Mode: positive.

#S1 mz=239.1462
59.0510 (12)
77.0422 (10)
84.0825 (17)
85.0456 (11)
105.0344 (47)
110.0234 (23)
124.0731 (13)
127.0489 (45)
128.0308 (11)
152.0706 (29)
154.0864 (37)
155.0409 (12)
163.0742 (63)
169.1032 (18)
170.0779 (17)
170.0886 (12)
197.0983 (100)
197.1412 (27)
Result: No formula scored well. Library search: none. Retention 515 s.

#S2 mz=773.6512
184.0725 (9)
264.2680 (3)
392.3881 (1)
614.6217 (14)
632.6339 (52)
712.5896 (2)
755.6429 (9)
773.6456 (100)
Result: Losses from the precursor: H2O to 755.6429, C2H8NO4P to 632.6339. No formula scored well. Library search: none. Retention 496 s.

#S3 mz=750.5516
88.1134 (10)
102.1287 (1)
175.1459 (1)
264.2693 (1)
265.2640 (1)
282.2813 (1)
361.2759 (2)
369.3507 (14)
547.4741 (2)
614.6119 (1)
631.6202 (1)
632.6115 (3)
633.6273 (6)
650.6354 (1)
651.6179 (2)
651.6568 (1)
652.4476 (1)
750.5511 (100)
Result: Losses from the precursor: C8H13NO5 to 547.4741. Small ions: 102.1287 C6H16N+. No formula scored well. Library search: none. Retention 507 s.

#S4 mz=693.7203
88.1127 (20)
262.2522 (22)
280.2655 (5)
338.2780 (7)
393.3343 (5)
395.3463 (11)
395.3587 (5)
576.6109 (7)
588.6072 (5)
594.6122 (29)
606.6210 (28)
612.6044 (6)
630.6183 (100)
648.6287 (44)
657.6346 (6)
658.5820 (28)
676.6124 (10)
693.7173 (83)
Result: Reads as inorganic or metal-containing ion. A better scan would help confirm this. Retention 514 s.

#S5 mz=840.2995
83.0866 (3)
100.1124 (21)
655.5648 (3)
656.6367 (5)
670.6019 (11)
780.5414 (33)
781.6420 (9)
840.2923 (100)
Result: Small ions: 100.1124 C6H14N+, 83.0866 C6H11+. No formula scored well. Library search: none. Retention 512 s.

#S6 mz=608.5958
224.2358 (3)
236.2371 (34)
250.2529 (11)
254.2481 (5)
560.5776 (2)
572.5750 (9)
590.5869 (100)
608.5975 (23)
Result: Losses from the precursor: H2O to 590.5869. Assigned ions: 590.5869 C39H76NO2+, 236.2371 C16H30N+. Tentatively the lipid Cer 39:1;O2 (C39H77NO3, [M+H]+). Retention 493 s.

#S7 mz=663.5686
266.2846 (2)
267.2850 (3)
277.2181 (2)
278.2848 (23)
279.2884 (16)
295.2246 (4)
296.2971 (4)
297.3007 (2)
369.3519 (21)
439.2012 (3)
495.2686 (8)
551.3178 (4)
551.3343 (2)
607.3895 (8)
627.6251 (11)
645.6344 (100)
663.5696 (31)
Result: Ion formula C45H75O3+; adduct and structure open. A better scan would help confirm this. Much of the strong signal is not assigned to this ion. Retention 511 s.

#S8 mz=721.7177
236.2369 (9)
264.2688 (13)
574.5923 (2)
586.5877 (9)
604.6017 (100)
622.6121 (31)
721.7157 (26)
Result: Formula candidates: C46H93N2O3+ 0.37. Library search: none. Retention 506 s.

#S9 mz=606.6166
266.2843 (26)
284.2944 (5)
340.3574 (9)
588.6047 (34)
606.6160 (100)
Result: Fragment formulas: 340.3574 C22H46NO+, 284.2944 C18H38NO+, 266.2843 C18H36N+. Ion formula C40H80NO2+; adduct and structure open. Class: Sphingolipids. Retention 511 s.
Candidates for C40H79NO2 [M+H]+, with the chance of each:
- N-[(E,2S,3R)-3-hydroxyoctadec-4-en-2-yl]docosanamide, CCCCCCCCCCCCCC=CC(O)C(C)NC(=O)CCCCCCCCCCCCCCCCCCCCC (0.43)
- CCCCCCCCCCCCCC=CC(O)CCNC(=O)CCCCCCCCCCCCCCCCCCCCC (in silico) (0.03)
- CCCCCCCCCCCCCC=CCC(CO)NC(=O)CCCCCCCCCCCCCCCCCCCCC (in silico) (0.03)
- something else (0.51)

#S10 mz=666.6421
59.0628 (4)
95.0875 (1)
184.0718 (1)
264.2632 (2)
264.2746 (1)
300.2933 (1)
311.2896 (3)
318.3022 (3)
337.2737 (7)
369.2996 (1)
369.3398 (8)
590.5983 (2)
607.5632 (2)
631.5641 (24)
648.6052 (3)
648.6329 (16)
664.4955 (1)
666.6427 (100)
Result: Losses from the precursor: H2O to 648.6329. Ion formula probably C42H84NO4+. A better scan would help confirm this. Retention 493 s.

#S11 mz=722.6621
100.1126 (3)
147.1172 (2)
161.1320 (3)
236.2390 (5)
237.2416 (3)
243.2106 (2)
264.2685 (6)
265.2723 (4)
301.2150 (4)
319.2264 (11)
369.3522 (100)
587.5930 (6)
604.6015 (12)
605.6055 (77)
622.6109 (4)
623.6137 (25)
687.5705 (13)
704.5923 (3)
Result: Main product ions: 623.6137 C44H79O+, 605.6055 C44H77+, 369.3522 C27H45+. Ion formula probably C45H88NO5+. Retention 506 s.

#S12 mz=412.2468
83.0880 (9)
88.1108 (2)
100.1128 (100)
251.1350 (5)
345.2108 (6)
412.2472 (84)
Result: Small ions: 100.1128 C6H14N+. Formula candidates: C25H34NO4+ 0.49. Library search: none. Retention 513 s.

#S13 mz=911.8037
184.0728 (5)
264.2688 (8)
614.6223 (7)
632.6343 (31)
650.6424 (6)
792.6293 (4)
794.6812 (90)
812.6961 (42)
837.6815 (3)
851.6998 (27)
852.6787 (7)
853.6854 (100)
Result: Assigned ions: 812.6961 C48H94NO8+, 632.6343 C42H82NO2+. Ion formula probably C54H107N2O8+. Retention 502 s.

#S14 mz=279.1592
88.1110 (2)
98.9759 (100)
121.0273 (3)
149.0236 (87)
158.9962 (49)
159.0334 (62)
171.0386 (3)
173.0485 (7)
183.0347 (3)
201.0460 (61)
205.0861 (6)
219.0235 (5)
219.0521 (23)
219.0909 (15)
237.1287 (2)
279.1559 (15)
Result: Reads as calcium adduct ion (CaC10H27N2O4+). Retention 493 s.

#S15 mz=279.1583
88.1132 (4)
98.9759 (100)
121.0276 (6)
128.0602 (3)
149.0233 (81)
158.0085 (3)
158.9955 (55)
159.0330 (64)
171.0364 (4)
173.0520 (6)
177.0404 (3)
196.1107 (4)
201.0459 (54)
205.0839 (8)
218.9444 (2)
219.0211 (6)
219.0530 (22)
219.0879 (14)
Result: Reads as calcium adduct ion (CaC10H27N2O4+). Retention 513 s.

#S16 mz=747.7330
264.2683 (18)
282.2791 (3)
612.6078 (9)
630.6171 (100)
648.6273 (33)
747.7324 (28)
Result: Peaks explained: 648.6273 C42H82NO3+, 630.6171 C42H80NO2+, 264.2683 C18H34N+. Tentatively the lipid Cer 48:3;O2 (C48H91NO3, [M+NH4]+). Retention 507 s.

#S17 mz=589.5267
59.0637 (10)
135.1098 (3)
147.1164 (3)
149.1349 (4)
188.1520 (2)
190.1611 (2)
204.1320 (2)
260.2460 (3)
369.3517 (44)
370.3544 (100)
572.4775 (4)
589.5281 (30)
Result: Ion formula probably C37H69N2O3+. Another ion of the same compound would help confirm this. Retention 491 s.

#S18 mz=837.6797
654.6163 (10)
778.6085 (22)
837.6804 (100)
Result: Losses from the precursor: C3H9N to 778.6085. Likely the lipid SM 42:1;O2 (C47H95N2O6P, [M+Na]+). Retention 494 s.

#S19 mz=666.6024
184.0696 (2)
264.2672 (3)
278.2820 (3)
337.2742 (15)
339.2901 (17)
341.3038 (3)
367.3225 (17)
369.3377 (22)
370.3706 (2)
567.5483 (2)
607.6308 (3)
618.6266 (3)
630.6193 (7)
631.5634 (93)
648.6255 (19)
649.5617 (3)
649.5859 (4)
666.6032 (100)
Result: Ion formula C41H80NO5+; adduct and structure open. A better scan would help confirm this. Retention 511 s.

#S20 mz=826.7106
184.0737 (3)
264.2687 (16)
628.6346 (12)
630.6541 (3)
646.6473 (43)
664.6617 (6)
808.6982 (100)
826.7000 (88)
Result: Losses from the precursor: C6H12O6 to 646.6473. Fragment formulas: 664.6617 C43H86NO3+, 646.6473 C43H84NO2+, 264.2687 C18H34N+. Ion formula C49H96NO8+; adduct and structure open. Retention 512 s.

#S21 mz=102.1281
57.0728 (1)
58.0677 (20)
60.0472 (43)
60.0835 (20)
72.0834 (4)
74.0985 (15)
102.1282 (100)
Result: Ion formula probably C6H16N+. Retention 510 s.

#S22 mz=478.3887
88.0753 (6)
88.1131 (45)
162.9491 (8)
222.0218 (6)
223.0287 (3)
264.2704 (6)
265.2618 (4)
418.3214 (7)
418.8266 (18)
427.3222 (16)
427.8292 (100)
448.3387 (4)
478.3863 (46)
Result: Ion formula probably C29H52NO4+. A better scan would help confirm this. Much of the strong signal is not assigned to this ion. Retention 491 s.

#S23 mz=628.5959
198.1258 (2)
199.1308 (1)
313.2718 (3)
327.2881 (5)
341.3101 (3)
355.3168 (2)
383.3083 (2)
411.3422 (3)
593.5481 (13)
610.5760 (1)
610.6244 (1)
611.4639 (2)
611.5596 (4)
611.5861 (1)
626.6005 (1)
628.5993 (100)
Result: Ion formula probably C40H79NNaO2+. Another ion of the same compound would help confirm this. Retention 513 s.

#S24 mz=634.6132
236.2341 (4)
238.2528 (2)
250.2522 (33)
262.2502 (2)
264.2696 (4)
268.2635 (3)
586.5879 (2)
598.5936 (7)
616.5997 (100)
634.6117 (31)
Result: Ion formula C41H80NO3+; adduct and structure open. A better scan would help confirm this. Retention 493 s.

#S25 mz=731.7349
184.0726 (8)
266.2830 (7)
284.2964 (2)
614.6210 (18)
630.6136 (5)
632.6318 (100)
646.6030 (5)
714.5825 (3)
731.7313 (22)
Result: Formula candidates: C48H95N2O2+ 0.20. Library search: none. Retention 514 s.

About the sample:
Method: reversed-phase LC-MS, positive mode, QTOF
Run type: pooled QC
Dataset: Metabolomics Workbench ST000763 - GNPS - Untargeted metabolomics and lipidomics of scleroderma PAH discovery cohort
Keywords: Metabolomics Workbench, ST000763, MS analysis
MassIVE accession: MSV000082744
